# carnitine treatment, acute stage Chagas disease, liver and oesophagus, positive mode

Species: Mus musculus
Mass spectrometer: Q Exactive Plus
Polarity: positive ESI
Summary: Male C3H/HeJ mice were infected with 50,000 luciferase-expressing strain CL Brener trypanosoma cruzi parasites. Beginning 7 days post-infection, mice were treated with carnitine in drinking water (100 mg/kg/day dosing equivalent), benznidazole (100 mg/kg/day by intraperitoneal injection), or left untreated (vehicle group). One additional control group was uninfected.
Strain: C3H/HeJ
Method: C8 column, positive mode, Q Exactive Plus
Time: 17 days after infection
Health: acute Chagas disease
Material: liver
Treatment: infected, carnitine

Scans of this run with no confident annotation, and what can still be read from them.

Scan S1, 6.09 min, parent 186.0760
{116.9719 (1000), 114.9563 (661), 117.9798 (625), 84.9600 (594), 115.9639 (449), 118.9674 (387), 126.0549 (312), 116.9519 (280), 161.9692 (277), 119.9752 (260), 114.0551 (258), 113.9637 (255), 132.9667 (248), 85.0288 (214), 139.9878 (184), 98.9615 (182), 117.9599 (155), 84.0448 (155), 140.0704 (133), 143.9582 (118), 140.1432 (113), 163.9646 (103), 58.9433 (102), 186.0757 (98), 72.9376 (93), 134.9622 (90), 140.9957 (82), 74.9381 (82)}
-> Tentative composition C8H12NO4+. Another ion of the same compound would help confirm this. Some main peaks are unassigned, so the spectrum may be mixed.

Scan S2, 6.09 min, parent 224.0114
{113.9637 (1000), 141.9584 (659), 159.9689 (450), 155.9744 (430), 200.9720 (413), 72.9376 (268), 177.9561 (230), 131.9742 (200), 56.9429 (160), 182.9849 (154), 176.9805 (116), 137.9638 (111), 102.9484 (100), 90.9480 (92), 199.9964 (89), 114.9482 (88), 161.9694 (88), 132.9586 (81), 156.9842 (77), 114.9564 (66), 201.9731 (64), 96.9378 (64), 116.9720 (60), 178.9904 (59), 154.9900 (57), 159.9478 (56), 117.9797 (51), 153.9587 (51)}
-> Likely inorganic or metal-containing ion. Confidence 0.80.

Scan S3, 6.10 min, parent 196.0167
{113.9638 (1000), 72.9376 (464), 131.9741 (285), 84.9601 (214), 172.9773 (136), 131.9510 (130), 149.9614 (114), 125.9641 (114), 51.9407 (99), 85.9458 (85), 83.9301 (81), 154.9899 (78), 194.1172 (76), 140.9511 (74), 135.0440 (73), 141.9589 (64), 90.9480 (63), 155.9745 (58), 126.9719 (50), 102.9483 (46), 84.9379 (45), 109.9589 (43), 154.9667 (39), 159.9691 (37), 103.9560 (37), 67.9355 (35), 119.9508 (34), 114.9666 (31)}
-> Likely inorganic or metal-containing ion. Confidence 0.80.

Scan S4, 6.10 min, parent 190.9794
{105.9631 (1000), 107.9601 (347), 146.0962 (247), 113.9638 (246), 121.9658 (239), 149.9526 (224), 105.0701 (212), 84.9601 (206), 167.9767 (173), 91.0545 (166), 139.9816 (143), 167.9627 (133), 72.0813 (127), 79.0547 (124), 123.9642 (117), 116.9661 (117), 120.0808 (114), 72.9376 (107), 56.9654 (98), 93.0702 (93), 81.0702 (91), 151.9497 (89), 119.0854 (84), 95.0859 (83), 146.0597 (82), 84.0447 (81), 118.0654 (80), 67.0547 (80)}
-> Likely inorganic or metal-containing ion. This scan alone may not settle the call. Confidence 0.78.

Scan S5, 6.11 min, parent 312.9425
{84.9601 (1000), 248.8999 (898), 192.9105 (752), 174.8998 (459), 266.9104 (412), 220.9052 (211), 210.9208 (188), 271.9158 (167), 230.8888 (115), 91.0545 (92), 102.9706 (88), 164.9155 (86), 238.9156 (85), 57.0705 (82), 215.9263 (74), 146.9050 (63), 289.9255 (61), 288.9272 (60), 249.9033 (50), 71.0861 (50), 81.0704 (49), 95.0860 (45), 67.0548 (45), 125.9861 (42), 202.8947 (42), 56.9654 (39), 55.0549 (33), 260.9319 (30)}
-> Likely inorganic or metal-containing ion. Confidence 0.80.

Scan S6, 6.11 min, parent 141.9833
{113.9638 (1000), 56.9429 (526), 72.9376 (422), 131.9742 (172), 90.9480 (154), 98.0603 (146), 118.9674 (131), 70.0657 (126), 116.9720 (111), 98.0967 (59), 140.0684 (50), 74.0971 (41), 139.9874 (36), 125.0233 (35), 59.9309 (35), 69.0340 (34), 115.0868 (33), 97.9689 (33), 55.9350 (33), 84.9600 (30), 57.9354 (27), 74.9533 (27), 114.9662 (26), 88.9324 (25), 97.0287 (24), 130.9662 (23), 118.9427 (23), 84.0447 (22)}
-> Likely inorganic or metal-containing ion. Confidence 0.80.

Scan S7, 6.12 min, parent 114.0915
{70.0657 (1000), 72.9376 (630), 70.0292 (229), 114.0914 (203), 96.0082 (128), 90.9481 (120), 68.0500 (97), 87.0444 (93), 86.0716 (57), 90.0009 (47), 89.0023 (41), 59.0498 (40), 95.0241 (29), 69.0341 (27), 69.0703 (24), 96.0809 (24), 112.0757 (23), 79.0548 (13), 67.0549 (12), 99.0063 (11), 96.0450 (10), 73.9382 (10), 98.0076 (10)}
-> Tentative composition C6H12NO+. Confidence 0.74.
Peaks: 114.0914 C6H12NO+ (precursor); 70.0657 C4H8N+ (loss of C2H4O); 70.0292 C3H4NO+ (loss of C3H8); 68.0500 C4H6N+ (loss of C2H6O)
Chance of each structure for C6H11NO [M+H]+: Caprolactam, OC1=NCCCCC1 0.20; none of these 0.80

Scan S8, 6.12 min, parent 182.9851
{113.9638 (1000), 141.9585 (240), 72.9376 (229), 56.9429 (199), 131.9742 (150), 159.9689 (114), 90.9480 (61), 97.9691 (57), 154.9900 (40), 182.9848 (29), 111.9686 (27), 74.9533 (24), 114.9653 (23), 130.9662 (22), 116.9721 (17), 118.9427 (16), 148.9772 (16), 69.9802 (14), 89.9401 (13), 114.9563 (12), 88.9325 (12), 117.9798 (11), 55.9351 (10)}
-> Likely inorganic or metal-containing ion. Confidence 0.80.

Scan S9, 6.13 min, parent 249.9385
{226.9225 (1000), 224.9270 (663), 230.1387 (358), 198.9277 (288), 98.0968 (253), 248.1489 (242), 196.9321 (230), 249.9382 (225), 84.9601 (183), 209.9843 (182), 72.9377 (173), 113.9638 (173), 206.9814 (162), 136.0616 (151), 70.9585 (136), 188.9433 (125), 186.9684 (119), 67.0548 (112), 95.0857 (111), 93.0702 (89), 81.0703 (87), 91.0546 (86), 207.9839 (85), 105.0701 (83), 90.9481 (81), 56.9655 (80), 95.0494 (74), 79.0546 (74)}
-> Likely inorganic or metal-containing ion. Confidence 0.80.

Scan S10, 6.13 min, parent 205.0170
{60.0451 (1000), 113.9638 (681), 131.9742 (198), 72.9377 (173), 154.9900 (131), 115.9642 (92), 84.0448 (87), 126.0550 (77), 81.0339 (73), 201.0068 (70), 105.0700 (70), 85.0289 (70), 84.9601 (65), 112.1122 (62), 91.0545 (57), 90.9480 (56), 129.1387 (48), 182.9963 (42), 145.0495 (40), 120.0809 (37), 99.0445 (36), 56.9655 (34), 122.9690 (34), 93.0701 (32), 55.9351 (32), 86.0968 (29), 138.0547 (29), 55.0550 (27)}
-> Likely iron adduct ion: FeC7H9N4+. Confidence 0.87.

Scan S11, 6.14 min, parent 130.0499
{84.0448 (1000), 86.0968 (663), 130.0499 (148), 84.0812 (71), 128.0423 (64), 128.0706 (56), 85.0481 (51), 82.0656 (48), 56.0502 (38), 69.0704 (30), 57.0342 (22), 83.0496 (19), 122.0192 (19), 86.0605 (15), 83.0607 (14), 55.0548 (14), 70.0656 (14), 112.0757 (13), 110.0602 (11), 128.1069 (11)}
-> [M+H]+ of C5H7NO3; probably Pyroglutamic acid, O=C1CCC(C(=O)O)N1 or a near isomer. Class: Carboxylic acids and derivatives. Confidence 0.77.
Peaks: 130.0499 C5H8NO3+ (precursor); 84.0448 C4H6NO+ (loss of CH2O2)
Chance of each structure for C5H7NO3 [M+H]+: Pyroglutamic acid, O=C1CCC(C(=O)O)N1 0.41; 4-hydroxy-2,3-dihydro-1H-pyrrole-2-carboxylic acid, O=C(O)C1CC(O)=CN1 0.03; none of these 0.56

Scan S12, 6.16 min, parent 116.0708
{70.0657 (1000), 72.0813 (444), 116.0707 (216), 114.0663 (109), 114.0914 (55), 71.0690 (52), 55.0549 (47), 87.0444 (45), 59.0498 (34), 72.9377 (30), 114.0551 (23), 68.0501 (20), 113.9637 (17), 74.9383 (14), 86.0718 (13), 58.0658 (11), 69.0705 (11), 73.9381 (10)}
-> [M+H]+ of C5H9NO2; best candidate, uncertain: Proline, O=C(O)C1CCCN1. Class: Carboxylic acids and derivatives. Confidence 0.68.
Peaks: 116.0707 C5H10NO2+ (precursor); 87.0444 C4H7O2+ (loss of CH3N); 72.0813 C4H10N+ (loss of CO2); 70.0657 C4H8N+ (loss of CH2O2); 55.0549 C4H7+ (loss of CH3NO2)
Chance of each structure for C5H9NO2 [M+H]+: Proline, O=C(O)C1CCCN1 0.68; 2-imino-3-methylbutanoic acid, CC(C)C(=N)C(=O)O 0.04; 2-(prop-1-enylamino)acetic acid, CC=CNCC(=O)O 0.03; none of these 0.25

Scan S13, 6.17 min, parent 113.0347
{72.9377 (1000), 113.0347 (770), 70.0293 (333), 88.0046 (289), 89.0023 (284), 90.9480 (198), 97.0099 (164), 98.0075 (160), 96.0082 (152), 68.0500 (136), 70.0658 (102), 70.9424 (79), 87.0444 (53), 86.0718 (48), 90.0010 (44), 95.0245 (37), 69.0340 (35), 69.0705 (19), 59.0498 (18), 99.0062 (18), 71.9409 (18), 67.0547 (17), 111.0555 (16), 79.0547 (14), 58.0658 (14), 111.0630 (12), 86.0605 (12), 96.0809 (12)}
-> Ion formula C4H5N2O2+; adduct and structure open. Some main peaks are unassigned, so the spectrum may be mixed.

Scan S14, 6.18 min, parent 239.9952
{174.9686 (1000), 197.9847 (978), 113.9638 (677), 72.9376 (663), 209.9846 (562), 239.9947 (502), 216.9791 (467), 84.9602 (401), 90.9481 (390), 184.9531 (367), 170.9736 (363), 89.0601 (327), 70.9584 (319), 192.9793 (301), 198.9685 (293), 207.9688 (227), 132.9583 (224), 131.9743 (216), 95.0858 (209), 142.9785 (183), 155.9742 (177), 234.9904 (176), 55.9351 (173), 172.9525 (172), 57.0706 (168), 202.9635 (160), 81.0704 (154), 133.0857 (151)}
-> Likely inorganic or metal-containing ion. Confidence 0.80.

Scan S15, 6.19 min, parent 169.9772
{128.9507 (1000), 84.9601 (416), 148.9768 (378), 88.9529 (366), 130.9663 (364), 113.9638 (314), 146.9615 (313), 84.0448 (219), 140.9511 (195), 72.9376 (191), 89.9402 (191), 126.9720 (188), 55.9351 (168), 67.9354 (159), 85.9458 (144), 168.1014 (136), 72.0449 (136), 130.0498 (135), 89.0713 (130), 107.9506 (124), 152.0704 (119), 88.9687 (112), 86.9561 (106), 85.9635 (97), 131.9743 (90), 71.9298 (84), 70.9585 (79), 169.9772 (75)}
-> Likely inorganic or metal-containing ion. Confidence 0.80.

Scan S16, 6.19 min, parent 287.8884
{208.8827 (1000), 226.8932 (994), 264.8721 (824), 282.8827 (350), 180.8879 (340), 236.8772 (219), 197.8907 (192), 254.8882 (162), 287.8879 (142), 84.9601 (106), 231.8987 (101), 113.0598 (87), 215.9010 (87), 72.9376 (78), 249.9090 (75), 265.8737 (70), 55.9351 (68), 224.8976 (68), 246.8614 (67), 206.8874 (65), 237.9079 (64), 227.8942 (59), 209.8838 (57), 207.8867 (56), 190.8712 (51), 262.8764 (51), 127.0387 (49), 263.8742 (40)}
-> Likely inorganic or metal-containing ion. Confidence 0.80.

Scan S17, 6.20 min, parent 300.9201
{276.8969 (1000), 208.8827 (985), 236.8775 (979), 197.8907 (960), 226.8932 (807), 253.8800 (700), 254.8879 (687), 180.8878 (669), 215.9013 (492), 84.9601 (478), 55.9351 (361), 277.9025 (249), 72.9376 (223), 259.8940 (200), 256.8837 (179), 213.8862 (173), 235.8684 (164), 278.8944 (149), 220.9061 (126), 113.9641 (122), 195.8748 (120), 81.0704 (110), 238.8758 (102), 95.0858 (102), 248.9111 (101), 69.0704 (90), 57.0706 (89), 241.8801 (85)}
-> Likely inorganic or metal-containing ion. Confidence 0.80.

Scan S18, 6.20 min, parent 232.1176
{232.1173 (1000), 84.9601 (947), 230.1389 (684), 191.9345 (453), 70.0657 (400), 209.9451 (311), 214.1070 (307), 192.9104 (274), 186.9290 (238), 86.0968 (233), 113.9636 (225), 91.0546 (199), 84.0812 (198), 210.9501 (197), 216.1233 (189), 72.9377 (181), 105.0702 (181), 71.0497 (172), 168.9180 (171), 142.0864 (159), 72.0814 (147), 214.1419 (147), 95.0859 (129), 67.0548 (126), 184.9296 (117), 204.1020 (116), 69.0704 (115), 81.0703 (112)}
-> Tentative composition C10H18NO5+. This spectrum alone may not be enough to confirm it. Some main peaks are unassigned, so the spectrum may be mixed.

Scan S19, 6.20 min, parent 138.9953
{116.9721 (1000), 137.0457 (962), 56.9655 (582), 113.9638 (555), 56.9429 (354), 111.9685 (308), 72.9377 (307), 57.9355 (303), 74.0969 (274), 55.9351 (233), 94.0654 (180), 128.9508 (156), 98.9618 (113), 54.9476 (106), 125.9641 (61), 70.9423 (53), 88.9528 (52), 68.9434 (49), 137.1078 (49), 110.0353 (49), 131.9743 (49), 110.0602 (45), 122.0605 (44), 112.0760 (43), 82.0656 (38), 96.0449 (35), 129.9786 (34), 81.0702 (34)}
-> Likely inorganic or metal-containing ion. Confidence 0.80.
